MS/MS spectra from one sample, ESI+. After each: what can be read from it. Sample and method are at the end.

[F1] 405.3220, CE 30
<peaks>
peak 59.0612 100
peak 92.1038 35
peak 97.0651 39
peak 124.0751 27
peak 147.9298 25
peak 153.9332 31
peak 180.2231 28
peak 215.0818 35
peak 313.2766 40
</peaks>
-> Small ions: 59.0612 C2H7N2+. Tentative formulas, best first: C23H41N4O2+, score 0.32. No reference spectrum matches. The spectrum may be mixed. tR 110 s.

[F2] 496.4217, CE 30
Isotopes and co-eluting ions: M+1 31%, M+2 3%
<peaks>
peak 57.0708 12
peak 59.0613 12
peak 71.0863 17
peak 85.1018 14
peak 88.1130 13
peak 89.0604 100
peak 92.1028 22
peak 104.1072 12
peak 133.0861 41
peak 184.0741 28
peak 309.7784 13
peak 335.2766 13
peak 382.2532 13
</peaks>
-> Tentatively 3,6,9,12,15,18-Hexaoxadotriacontan-1-ol, CCCCCCCCCCCCCCOCCOCCOCCOCCOCCOCCO or a related isomer (C26H54O7, [M+NH4]+). Likely class: Organooxygen compounds. (p = 0.58). tR 108 s.
Peak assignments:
- 57.0708 = C4H9+
- 71.0863 = C5H11+
- 85.1018 = C6H13+
Structure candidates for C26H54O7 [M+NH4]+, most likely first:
- 58% 3,6,9,12,15,18-Hexaoxadotriacontan-1-ol, CCCCCCCCCCCCCCOCCOCCOCCOCCOCCOCCO
- 42% other

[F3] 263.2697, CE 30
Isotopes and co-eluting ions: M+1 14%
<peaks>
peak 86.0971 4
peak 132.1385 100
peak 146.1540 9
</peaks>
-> Ion formula probably C14H35N2O2+. This scan alone may not settle the call. (p = 0.82). tR 115 s.
Peak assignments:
- 86.0971 = C5H12N+
- 132.1385 = C7H18NO+
- 146.1540 = C8H20NO+

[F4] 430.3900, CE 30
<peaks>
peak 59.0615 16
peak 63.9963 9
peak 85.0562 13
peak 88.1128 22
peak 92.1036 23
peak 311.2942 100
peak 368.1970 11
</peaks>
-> Ion formula probably C25H52NO4+. This scan alone may not settle the call. The spectrum may be mixed. tR 110 s.

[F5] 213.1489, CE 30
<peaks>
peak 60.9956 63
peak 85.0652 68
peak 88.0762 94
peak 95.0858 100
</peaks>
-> Ion formula probably C12H21O3+. (p = 0.83) The spectrum may be mixed. tR 112 s.
Peak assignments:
- 85.0652 = C5H9O+
- 95.0858 = C7H11+
Structure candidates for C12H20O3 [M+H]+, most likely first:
- 8% methyl 3,3-dimethyl-2-(3-oxobutyl)cyclobutane-1-carboxylate, COC(=O)C1CC(C)(C)C1CCC(C)=O
- 3% CC(=O)OC1CC2(C)CCC1C(C)(C)O2
- 89% other

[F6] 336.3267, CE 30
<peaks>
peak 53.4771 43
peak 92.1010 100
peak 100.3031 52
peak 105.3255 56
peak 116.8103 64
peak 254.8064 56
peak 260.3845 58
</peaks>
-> Ion formula probably C22H42NO+. This scan alone may not settle the call. Some main peaks are unassigned, so the spectrum may be mixed. The spectrum may be mixed. tR 110 s.

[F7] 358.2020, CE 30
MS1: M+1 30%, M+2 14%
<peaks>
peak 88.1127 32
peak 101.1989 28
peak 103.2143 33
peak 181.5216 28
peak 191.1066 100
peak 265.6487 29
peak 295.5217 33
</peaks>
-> Ion formula probably C21H28NO4+. This scan alone may not settle the call. tR 112 s.

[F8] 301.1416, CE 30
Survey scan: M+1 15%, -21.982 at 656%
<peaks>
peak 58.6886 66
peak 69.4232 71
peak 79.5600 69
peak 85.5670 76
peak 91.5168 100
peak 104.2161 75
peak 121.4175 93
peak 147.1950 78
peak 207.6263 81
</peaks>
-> Composition C16H22NaO4+; not identified further. This ion alone may not settle the call. Some main peaks are unassigned, so the spectrum may be mixed. tR 110 s.

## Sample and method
Organism or sample type: Homo sapiens
Mass spectrometer: Thermo Q Exactive Orbitrap
Sample: material: melanoma cells; strain: A375; method: positive ion mode, C18 reversed phase; extract: methanol; chromatography: Reversed phase; Phenomenex Kinetex C18 (30 x 2.1mm,1.7 um)
Title: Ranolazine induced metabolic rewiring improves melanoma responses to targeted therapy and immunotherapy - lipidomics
